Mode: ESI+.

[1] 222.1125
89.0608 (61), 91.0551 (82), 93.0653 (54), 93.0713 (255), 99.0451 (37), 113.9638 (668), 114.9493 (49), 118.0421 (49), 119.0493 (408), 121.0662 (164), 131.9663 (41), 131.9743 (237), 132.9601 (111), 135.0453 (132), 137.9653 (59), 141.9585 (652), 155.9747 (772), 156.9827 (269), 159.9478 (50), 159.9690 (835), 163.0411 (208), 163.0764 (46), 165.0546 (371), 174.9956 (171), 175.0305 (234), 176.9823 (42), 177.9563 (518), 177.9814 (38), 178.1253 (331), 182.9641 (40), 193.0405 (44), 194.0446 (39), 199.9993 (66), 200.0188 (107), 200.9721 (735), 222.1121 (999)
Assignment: The ion is C12H16NO3+. This scan alone may not settle the call. Much of the strong signal is not assigned to this ion. Eluted at 2.8 min.

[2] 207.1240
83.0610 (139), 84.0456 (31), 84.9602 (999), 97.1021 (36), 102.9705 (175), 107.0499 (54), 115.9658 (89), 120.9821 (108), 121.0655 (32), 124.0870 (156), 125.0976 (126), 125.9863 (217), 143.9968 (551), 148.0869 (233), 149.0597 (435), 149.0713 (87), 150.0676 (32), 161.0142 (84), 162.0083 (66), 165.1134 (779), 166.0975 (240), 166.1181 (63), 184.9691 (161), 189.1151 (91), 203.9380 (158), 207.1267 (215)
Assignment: Best ion formula, uncertain: C10H15N4O+. The call may need more than this one scan. Much of the strong signal is not assigned to this ion. Eluted at 2.8 min.

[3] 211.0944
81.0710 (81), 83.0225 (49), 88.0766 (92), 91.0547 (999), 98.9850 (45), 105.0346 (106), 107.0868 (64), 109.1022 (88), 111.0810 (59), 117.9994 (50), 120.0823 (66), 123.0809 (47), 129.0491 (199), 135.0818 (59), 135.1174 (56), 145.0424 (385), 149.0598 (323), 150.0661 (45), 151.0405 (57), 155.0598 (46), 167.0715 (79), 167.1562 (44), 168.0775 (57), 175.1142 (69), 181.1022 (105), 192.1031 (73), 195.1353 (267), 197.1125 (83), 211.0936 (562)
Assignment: Best ion formula, uncertain: C9H16NaO4+. This scan alone may not settle the call. Eluted at 2.8 min.

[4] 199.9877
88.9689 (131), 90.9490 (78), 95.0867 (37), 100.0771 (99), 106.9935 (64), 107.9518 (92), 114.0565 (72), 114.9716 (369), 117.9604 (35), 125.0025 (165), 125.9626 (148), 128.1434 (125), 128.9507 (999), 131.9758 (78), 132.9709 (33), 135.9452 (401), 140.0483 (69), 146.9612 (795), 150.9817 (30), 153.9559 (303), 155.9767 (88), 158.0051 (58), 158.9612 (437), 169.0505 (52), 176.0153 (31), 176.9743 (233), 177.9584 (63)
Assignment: Reads as inorganic or metal-containing ion. Eluted at 2.8 min.

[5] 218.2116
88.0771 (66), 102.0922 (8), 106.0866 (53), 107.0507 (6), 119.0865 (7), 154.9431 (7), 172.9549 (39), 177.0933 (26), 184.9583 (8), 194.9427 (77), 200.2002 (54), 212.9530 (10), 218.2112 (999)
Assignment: The ion is C12H28NO2+. Eluted at 2.8 min.

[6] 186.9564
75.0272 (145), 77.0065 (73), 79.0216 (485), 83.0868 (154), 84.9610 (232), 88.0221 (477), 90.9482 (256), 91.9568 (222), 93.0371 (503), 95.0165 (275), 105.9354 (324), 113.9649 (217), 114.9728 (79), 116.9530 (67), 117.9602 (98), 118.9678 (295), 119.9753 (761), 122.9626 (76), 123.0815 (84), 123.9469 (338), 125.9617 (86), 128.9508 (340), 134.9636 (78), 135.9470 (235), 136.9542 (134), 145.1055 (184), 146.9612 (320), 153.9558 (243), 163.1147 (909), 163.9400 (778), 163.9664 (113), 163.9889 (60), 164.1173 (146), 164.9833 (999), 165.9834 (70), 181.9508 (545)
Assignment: Reads as inorganic or metal-containing ion. This scan alone may not settle the call. Eluted at 2.9 min.

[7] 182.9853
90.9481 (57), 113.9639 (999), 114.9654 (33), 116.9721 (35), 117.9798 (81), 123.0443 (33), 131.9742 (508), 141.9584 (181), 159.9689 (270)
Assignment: Reads as inorganic or metal-containing ion. Eluted at 3.0 min.

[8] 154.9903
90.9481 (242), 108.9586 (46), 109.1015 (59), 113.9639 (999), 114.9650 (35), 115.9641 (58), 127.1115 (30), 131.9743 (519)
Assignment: Reads as inorganic or metal-containing ion. Eluted at 3.0 min.

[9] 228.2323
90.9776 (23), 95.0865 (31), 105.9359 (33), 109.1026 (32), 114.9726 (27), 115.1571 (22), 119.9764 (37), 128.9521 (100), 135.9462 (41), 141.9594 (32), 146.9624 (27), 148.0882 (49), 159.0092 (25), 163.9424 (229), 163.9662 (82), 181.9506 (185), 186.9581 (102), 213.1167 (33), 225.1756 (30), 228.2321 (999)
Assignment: Reads as inorganic or metal-containing ion. Eluted at 3.1 min.

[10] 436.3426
89.0608 (71), 149.0232 (999, C8H5O3+), 150.0283 (206), 167.0360 (180), 172.1917 (38), 323.3625 (47), 331.2776 (39)
Assignment: Likely formula C26H42O4 ([M+NH4]+, ion C26H46NO4+). Likely class: Benzene and substituted derivatives. This scan alone may not settle the call. Eluted at 3.1 min.
Chance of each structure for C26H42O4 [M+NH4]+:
  Dinonyl phthalate, CCCCCCCCCOC(=O)c1ccccc1C(=O)OCCCCCCCCC 0.05
  bis[(2R)-nonan-2-yl] benzene-1,4-dicarboxylate, CCCCCCCC(C)OC(=O)c1ccc(C(=O)OC(C)CCCCCCC)cc1 0.03
  dinonan-2-yl benzene-1,3-dicarboxylate, CCCCCCCC(C)OC(=O)c1cccc(C(=O)OC(C)CCCCCCC)c1 0.03
  Di(2,6-dimethyl-4-heptyl) phthalate, CC(C)CC(CC(C)C)OC(=O)c1ccccc1C(=O)OC(CC(C)C)CC(C)C 0.03
  something else 0.86

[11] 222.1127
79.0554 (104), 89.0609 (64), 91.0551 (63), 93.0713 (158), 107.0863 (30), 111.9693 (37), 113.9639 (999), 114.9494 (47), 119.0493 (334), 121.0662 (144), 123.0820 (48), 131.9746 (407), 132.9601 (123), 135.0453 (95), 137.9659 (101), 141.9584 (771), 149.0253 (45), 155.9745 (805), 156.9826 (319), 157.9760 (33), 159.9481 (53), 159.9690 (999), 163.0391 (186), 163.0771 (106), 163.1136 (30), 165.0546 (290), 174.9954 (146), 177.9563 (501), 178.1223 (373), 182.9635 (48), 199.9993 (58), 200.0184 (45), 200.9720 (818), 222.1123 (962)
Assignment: The ion is C12H16NO3+. This scan alone may not settle the call. Much of the strong signal is not assigned to this ion. Eluted at 3.2 min.

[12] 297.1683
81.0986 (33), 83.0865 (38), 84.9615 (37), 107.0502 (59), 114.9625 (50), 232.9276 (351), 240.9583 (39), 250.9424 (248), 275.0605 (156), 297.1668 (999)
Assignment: Reads as inorganic or metal-containing ion. This scan alone may not settle the call. Eluted at 3.3 min.

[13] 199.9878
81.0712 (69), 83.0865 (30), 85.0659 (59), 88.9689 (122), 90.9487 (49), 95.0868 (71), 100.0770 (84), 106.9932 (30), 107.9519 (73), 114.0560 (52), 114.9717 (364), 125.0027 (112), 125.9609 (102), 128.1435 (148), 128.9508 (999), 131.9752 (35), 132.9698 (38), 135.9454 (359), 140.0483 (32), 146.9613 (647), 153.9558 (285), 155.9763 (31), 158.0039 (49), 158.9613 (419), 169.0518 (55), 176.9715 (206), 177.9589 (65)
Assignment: Reads as inorganic or metal-containing ion. Eluted at 3.3 min.

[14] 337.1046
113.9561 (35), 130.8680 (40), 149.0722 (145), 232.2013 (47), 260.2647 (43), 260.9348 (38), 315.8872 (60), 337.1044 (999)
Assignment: Best ion formula, uncertain: C18H18NaO5+. This scan alone may not settle the call. Eluted at 3.4 min.

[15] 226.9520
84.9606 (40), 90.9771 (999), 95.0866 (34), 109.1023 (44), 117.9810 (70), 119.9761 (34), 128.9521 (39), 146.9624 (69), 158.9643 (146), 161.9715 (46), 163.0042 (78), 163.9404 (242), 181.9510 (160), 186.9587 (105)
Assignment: Reads as inorganic or metal-containing ion. Eluted at 3.4 min.

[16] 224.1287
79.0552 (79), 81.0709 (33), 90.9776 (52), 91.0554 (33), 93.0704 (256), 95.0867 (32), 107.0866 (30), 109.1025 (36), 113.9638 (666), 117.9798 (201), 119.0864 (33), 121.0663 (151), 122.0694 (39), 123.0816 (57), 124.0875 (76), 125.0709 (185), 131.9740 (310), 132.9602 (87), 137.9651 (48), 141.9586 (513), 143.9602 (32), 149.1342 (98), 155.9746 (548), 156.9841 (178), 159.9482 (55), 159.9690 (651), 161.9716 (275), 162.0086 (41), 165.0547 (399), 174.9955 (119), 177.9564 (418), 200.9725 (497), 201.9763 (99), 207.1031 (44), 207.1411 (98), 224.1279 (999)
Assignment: Best ion formula, uncertain: C12H18NO3+. The call may need more than this one scan. Much of the strong signal is not assigned to this ion. Eluted at 3.4 min.

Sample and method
Listed for the study as a whole: Homo sapiens, environmental samples
Acquired on: Orbitrap (Q-Exactive)
Study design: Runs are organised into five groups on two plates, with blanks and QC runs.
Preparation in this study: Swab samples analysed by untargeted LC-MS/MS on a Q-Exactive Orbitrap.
Run details: material: swab
MassIVE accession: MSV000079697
